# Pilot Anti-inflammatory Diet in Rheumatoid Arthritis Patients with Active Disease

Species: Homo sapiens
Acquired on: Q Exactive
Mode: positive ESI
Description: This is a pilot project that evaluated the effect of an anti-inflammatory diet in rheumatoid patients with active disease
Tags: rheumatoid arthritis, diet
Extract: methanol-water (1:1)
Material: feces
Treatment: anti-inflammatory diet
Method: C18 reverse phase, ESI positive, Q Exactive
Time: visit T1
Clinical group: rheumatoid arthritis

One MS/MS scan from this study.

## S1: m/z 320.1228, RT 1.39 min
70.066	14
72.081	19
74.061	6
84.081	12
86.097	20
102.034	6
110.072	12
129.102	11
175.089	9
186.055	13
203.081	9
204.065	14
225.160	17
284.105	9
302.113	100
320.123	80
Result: Precursor loses H2O to 302.113. Tentative formulas, best first: C16H19FN3OS+ (61% of fragment height); C15H18N3O5+ (78% of fragment height). Top candidate: [M+H]+ of C16H18FN3OS. If C16H19FN3OS+: peaks explained: 302.113 C16H17FN3S+, 129.102 C6H13N2O+, 86.097 C5H12N+, 84.081 C5H10N+, 74.061 C3H8NO+, 72.081 C4H10N+, 70.066 C4H8N+.
